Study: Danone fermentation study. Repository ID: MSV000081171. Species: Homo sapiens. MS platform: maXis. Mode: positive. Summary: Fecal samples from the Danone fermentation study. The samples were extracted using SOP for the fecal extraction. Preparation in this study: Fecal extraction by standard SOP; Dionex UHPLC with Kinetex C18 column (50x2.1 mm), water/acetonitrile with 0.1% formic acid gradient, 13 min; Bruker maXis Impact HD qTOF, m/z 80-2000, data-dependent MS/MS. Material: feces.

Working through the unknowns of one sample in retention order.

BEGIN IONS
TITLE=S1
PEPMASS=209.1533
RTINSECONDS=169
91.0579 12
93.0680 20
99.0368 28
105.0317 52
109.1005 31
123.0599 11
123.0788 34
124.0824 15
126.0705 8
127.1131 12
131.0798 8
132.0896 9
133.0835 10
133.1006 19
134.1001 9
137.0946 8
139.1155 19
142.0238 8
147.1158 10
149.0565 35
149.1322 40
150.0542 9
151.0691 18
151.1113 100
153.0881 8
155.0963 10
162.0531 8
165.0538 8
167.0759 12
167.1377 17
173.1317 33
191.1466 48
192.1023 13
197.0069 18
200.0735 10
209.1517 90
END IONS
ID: Mass differences fit 2 H2O to 173.1317, C2H4O2 to 149.1322. By mass alone: 149.1322 C11H17+, 147.1158 C11H15+, 133.1006 C10H13+, 109.1005 C8H13+.

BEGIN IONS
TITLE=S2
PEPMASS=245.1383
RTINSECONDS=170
81.0694 3 C6H9+
83.0480 3
83.0832 8
91.0518 2
97.0627 3
97.1006 23 C7H13+
101.0563 3
107.0492 3 C7H7O+
107.0837 5
117.0688 2 C9H9+
125.0952 19 C8H13O+
126.0985 2
131.0434 3
135.0811 4 C9H11O+
136.0814 2
143.1051 6
153.0896 3
154.0984 4
171.1000 10
177.1148 2
183.1057 3
187.1398 3
189.1111 19 C9H17O4+ (loss of C3H4O)
189.1391 3
196.0273 3
198.1519 2
202.1128 3
211.1304 6
211.1693 3
224.8069 2
226.1414 3
227.1288 18 C12H19O4+ (loss of H2O)
228.1328 2
231.0893 3
234.1079 3
245.1376 100 C12H21O5+ (precursor)
END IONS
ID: The ion is C12H21O5+. A better scan would help confirm this.

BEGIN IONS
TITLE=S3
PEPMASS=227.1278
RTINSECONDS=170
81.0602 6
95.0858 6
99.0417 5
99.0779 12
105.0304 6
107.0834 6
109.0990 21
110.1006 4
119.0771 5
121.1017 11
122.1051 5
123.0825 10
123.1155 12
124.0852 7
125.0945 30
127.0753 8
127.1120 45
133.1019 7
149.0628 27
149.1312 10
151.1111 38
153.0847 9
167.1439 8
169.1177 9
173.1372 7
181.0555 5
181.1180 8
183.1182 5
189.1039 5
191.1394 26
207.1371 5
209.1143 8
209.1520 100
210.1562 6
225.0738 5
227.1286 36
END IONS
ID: The ion is C12H19O4+. A better scan would help confirm this. Much of the strong signal is not assigned to this ion.

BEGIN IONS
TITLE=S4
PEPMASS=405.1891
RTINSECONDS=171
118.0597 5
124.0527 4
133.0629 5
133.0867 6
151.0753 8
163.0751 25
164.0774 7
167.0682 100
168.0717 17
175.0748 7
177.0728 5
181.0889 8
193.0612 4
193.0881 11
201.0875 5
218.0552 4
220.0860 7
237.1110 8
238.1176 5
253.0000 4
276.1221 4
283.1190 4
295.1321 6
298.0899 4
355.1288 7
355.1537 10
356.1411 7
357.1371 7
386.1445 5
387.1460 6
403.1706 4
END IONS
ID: The ion is C22H29O7+. A better scan would help confirm this. Much of the strong signal is not assigned to this ion.

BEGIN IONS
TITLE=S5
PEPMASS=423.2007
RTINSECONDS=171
151.0757 5 C9H11O2+
161.0578 6
163.0747 9 C10H11O2+
167.0696 100 C9H11O3+
168.0745 9
179.0681 5
193.0857 18 C11H13O3+
219.1027 6
233.1184 7
355.1549 11 C21H23O5+ (loss of CH8O3)
387.1775 12 C22H27O6+ (loss of 2 H2O)
405.1894 9 C22H29O7+ (loss of H2O)
406.1896 4
END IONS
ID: Tentatively 5,5'-Dimethoxysecoisolariciresinol, COc1cc(CC(CO)C(CO)Cc2cc(OC)c(O)c(OC)c2)cc(OC)c1O (C22H30O8, [M+H]+).
Ranked candidates for C22H30O8 [M+H]+: 0.57 5,5'-Dimethoxysecoisolariciresinol, COc1cc(CC(CO)C(CO)Cc2cc(OC)c(O)c(OC)c2)cc(OC)c1O | 0.43 none of these

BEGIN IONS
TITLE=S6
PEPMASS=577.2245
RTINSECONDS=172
141.1013 1
142.0909 2
155.0813 2
161.0600 2 C10H9O2+
169.0750 1
194.0838 1
226.1077 1
243.0965 2
261.0828 2 C7H17O10+
261.1108 6
263.1231 3
264.1313 1
265.1385 3
267.1563 6 C13H24NaO4+
288.1215 1 C13H20O7+•
304.0917 2 C14H17NaO6+•
307.1539 2 C17H23O5+
337.1027 14 C18H18NaO5+
338.1079 2
353.1950 2
365.0608 2
365.1354 4 C20H22NaO5+
371.1407 2
407.2008 2
410.1809 2
416.6860 1
419.1744 1
426.2122 1
435.1442 2
479.1576 2
506.0784 1
556.1998 1
574.2195 2
575.2139 2
575.2509 4
577.2246 100 C27H38NaO12+ (precursor)
END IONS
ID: Best ion formula, uncertain: C27H38NaO12+. A better scan would help confirm this.

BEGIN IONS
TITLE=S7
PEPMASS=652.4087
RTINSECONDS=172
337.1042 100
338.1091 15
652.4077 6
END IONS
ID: Best ion formula, uncertain: C28H62NO15+. A better scan would help confirm this.

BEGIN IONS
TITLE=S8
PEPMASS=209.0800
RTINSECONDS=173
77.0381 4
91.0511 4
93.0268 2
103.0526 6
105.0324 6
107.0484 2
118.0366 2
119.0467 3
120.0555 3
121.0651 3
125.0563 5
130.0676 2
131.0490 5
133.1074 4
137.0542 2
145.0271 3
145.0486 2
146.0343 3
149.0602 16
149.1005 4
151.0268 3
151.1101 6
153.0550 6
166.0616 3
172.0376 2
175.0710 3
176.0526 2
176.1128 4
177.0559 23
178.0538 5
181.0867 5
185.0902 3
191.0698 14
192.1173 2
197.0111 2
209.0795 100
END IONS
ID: The ion is C11H13O4+.

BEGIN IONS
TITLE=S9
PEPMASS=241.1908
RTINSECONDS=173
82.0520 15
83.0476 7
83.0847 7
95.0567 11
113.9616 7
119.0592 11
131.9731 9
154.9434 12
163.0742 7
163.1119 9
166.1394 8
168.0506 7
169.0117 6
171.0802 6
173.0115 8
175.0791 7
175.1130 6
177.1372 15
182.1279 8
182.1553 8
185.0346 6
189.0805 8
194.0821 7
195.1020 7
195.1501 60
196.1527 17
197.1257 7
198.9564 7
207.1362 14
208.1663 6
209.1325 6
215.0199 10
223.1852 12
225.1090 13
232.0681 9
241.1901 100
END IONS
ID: Best ion formula, uncertain: C13H25N2O2+.

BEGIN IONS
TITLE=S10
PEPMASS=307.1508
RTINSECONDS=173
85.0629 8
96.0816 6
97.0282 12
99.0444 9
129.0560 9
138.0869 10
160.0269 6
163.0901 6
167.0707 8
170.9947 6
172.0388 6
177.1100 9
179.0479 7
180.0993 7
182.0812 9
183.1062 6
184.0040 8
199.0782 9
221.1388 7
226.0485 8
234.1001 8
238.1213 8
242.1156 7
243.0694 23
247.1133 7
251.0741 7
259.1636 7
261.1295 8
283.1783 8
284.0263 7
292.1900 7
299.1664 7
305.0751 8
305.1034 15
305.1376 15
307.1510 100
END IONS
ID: Best ion formula, uncertain: C15H24NaO5+. A better scan would help confirm this.

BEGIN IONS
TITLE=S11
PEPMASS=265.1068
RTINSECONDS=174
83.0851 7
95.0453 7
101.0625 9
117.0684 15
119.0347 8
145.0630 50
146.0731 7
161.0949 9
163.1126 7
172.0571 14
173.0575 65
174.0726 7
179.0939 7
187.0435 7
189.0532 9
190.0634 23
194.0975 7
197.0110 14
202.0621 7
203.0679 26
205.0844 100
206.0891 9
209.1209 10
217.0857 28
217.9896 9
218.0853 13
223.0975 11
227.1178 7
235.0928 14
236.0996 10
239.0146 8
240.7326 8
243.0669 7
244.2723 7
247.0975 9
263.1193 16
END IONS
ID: The ion is C14H17O5+. A better scan would help confirm this.

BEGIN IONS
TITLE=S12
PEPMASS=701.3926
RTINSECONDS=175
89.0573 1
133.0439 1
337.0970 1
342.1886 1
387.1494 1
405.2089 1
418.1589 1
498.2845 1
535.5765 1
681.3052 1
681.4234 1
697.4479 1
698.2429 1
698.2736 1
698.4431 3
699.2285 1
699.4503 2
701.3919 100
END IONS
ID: The ion is C30H62NaO16+. Another ion of the same compound would help confirm this.

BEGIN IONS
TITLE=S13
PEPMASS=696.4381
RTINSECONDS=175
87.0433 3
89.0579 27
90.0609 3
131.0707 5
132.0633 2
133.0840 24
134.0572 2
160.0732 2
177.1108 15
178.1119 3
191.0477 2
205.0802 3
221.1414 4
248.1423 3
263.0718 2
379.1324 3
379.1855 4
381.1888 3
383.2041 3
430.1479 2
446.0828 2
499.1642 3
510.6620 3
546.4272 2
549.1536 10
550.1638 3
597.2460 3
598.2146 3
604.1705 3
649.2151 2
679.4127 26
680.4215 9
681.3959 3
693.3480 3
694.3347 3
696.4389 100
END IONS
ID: Best ion formula, uncertain: C30H66NO16+.

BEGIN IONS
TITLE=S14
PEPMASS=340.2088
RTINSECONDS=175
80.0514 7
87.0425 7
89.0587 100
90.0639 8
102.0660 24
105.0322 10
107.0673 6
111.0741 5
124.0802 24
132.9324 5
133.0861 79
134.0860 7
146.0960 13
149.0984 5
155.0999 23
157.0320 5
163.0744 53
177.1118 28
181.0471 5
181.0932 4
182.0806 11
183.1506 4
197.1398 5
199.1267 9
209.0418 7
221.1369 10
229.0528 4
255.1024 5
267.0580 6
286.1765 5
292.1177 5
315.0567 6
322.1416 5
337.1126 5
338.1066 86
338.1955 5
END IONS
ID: By mass alone: 146.0960 C10H12N+, 133.0861 C6H13O3+, 102.0660 C3H8N3O+, 89.0587 C4H9O2+.

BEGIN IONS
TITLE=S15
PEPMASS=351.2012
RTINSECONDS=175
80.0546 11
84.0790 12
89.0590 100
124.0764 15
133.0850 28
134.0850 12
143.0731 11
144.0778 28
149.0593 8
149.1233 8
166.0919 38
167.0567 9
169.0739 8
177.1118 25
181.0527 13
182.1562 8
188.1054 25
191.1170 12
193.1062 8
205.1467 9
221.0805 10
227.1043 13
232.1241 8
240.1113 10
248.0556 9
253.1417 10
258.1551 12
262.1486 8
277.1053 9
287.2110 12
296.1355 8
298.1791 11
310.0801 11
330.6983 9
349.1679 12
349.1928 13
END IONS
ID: By mass alone: 124.0764 C7H10NO+, 89.0590 C4H9O2+.

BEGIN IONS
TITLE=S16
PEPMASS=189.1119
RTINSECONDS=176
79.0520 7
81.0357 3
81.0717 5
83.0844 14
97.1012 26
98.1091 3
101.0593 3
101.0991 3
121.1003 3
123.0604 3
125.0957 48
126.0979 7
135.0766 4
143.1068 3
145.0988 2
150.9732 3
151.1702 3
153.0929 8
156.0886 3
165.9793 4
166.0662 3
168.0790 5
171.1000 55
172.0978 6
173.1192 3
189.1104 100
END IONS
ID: Mass differences fit CH2O2 + H2O to 125.0957. By mass alone: 143.1068 C8H15O2+, 121.1003 C9H13+, 97.1012 C7H13+.
